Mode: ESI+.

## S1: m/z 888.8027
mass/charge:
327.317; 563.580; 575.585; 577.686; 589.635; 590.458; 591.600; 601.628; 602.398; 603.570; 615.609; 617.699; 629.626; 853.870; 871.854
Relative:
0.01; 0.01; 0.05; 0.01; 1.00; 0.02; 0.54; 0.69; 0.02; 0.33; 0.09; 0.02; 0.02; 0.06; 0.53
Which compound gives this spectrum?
The ion is C56H106NO6+. Retention 1675 s.

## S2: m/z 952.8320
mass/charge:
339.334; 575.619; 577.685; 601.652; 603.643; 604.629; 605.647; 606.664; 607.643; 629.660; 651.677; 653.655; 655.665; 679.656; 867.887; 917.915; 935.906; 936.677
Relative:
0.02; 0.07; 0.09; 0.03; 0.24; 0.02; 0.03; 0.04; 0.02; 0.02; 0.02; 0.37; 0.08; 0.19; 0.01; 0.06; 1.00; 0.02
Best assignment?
The ion is C61H110NO6+. A better scan would help confirm this. Much of the strong signal is not assigned to this ion. Retention 1676 s.

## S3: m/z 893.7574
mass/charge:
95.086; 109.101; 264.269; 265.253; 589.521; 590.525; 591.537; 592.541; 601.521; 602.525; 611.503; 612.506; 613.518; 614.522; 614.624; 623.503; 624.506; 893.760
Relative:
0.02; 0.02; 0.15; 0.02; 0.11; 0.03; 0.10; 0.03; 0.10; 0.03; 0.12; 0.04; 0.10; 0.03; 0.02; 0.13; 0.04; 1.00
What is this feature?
The ion is C56H102NaO6+. Class: Glycerolipids. Retention 1681 s.
Peak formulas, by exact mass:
- m/z 95.086 C7H11+
- m/z 109.101 C8H13+
- m/z 265.253 C18H33O+
- m/z 589.521 C38H69O4+
- m/z 623.503 C39H68NaO4+
- m/z 893.760 C56H102NaO6+ (precursor)

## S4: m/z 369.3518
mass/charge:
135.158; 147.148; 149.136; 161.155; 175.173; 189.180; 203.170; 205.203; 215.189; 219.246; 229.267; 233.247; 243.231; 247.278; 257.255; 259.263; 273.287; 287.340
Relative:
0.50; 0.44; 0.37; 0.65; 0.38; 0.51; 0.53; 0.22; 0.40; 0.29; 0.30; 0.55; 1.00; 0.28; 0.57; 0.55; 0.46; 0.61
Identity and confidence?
The ion is C27H45+. A better scan would help confirm this. Much of the strong signal is not assigned to this ion. Retention 1683 s.

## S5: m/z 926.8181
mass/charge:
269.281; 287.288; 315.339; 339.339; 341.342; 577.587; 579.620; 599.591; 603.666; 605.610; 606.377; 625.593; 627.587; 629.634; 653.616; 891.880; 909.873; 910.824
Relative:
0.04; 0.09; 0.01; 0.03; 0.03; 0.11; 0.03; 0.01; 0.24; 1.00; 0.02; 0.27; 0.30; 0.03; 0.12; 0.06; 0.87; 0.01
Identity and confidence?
Ion formula probably C59H108NO6+. Retention 1683 s.
Peak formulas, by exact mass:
- m/z 625.593 C43H77O2+

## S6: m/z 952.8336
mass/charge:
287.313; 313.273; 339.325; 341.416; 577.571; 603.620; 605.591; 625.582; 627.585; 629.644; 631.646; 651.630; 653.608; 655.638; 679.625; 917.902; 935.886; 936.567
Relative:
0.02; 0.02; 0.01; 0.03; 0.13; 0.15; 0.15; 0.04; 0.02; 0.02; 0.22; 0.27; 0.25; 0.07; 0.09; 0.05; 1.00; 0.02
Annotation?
Ion formula probably C61H110NO6+. Retention 1685 s.

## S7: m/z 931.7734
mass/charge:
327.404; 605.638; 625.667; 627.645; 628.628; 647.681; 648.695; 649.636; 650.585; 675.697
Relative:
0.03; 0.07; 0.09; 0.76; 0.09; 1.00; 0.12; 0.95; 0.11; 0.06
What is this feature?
The ion is C59H104NaO6+. A better scan would help confirm this. Retention 1685 s.

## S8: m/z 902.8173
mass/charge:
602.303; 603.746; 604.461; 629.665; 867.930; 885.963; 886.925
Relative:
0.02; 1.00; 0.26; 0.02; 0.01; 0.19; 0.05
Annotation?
The ion is C57H108NO6+. A better scan would help confirm this. Retention 1687 s.

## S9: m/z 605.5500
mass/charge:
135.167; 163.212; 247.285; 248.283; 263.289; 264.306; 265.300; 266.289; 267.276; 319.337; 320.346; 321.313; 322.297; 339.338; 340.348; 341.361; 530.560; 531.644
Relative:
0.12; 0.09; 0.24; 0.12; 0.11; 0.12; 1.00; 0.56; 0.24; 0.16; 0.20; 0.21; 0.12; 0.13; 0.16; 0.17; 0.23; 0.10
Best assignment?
The ion is C39H73O4+. A better scan would help confirm this. Retention 1696 s.

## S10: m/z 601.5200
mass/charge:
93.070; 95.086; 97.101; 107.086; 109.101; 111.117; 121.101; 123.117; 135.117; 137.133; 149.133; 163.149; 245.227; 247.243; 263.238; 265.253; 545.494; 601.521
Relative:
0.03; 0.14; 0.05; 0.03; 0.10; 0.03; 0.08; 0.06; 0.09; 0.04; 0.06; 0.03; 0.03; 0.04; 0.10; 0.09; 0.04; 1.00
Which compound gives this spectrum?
C39H69O4+; most likely C39H70O5 as [M+H-H2O]+. No structure assigned. Retention 1696 s.
Peak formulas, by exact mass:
- m/z 93.070 C7H9+
- m/z 95.086 C7H11+
- m/z 97.101 C7H13+
- m/z 107.086 C8H11+
- m/z 109.101 C8H13+
- m/z 111.117 C8H15+
- m/z 121.101 C9H13+
- m/z 123.117 C9H15+
- m/z 135.117 C10H15+
- m/z 137.133 C10H17+
- m/z 149.133 C11H17+
- m/z 163.149 C12H19+
- m/z 245.227 C18H29+
- m/z 247.243 C18H31+
- m/z 263.238 C18H31O+
- m/z 265.253 C18H33O+
- m/z 545.494 C36H65O3+ loss of C3H4O
- m/z 601.521 C39H69O4+ (precursor)

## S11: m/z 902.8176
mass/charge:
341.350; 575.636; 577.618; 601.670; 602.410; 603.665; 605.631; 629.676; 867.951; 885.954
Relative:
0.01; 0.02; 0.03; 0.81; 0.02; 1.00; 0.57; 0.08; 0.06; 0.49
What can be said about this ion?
The ion is C57H108NO6+. Retention 1697 s.

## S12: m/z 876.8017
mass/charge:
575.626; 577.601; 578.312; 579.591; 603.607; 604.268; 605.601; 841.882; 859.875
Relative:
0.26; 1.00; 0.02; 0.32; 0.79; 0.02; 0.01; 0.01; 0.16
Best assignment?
The ion is C55H106NO6+. A better scan would help confirm this. Retention 1698 s.

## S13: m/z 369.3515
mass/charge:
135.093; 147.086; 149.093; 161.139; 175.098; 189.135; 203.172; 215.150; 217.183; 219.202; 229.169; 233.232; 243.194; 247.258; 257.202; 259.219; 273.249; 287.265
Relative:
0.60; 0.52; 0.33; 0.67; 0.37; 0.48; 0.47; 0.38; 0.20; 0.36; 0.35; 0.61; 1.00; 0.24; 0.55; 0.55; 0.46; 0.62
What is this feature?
The ion is C27H45+. A better scan would help confirm this. Much of the strong signal is not assigned to this ion. Retention 1699 s.

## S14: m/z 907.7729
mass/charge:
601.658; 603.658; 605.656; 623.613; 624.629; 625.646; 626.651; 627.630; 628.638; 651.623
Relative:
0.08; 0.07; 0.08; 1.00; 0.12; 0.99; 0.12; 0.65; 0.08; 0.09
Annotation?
C57H104NaO6+; most likely C57H104O6 as [M+Na]+. No structure assigned. Class: Glycerolipids. A better scan would help confirm this. Retention 1702 s.
Peak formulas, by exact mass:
- m/z 627.630 C40H83O4+

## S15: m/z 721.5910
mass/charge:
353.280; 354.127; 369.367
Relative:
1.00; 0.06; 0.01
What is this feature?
Ion formula probably C49H78NaO2+. A better scan would help confirm this. Retention 1705 s.

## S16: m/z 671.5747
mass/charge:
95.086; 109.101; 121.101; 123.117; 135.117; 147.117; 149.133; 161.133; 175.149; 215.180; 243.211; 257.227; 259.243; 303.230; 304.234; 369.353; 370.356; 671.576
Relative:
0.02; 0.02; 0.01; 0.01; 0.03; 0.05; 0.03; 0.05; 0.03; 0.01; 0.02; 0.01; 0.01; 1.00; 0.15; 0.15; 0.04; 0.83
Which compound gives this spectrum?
A weak lead: CE 18:2, C45H76O2, [M+Na]+. Retention 1707 s.
Peak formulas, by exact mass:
- m/z 147.117 C11H15+
- m/z 161.133 C12H17+
- m/z 303.230 C18H32NaO2+
- m/z 369.353 C27H45+
- m/z 671.576 C45H76NaO2+ (precursor)

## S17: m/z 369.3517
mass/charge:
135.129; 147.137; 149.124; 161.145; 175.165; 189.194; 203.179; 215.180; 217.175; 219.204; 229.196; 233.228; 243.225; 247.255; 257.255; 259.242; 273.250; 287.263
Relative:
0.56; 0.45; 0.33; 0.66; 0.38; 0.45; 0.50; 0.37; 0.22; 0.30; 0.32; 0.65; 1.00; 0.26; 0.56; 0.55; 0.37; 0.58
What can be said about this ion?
The ion is C27H45+. A better scan would help confirm this. Much of the strong signal is not assigned to this ion. Retention 1709 s.

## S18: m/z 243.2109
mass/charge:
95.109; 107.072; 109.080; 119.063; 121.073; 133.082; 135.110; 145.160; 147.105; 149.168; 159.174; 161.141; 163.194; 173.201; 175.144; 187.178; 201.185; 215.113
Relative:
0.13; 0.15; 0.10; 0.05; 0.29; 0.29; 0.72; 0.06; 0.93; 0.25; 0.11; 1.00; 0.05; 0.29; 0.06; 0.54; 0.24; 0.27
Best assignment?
The ion is C18H27+. A better scan would help confirm this. Much of the strong signal is not assigned to this ion. Retention 1712 s.

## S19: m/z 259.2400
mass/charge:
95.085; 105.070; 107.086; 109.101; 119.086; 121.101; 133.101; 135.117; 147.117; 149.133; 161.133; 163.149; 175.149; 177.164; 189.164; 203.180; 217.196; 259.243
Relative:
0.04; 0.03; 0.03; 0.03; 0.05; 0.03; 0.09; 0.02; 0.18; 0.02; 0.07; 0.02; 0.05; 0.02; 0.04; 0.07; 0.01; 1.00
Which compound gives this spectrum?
Fragments with one fitting formula: 109.101 C8H13+, 95.085 C7H11+. Formula: undetermined. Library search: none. Retention 1714 s.

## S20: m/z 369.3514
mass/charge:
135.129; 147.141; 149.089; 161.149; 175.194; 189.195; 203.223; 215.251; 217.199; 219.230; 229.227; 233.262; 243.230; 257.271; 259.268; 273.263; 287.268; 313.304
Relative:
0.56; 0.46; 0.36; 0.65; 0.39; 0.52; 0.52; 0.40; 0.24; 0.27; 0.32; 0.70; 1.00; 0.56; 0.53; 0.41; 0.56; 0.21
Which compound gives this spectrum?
The ion is C27H45+. A better scan would help confirm this. Much of the strong signal is not assigned to this ion. Retention 1718 s.

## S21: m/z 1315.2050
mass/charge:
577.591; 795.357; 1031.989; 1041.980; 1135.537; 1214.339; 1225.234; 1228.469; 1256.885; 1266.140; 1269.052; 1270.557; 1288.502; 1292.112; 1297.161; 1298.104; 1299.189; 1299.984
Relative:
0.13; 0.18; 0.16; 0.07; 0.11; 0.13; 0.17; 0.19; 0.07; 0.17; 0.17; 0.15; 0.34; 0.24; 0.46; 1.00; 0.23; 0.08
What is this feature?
The ion is C90H156NO4+. Another ion of the same compound would help confirm this. Much of the strong signal is not assigned to this ion. Retention 1719 s.

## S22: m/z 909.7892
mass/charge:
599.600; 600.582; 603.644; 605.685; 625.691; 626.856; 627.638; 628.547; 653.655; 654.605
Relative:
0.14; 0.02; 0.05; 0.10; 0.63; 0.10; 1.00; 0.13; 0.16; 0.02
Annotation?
The ion is C57H106NaO6+. A better scan would help confirm this. Retention 1722 s.

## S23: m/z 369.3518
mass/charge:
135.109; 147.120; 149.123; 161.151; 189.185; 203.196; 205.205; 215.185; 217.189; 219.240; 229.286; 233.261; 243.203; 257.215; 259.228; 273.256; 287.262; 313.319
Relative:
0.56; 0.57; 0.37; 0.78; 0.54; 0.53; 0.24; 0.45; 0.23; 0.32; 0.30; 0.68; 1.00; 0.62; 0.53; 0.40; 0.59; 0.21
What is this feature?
Ion formula probably C27H45+. A better scan would help confirm this. Much of the strong signal is not assigned to this ion. Retention 1727 s.

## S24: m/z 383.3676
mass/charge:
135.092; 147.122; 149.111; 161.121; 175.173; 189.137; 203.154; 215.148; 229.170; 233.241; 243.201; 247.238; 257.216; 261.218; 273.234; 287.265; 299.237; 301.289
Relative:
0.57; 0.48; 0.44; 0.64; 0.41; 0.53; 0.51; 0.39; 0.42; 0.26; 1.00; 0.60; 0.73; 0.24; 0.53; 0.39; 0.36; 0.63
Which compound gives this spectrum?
The ion is C28H47+. A better scan would help confirm this. Much of the strong signal is not assigned to this ion. Retention 1728 s.

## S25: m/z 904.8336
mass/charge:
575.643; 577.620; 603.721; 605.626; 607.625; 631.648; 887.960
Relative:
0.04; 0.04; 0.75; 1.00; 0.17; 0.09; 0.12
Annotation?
Ion formula probably C57H110NO6+. Retention 1729 s.
Peak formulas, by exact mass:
- m/z 605.626 C41H81O2+

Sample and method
Organism or sample type: Homo sapiens
Mass spectrometer: LTQ Velos ETD
Method: LC-MS/MS lipidomics, positive mode
Material: blood plasma
Data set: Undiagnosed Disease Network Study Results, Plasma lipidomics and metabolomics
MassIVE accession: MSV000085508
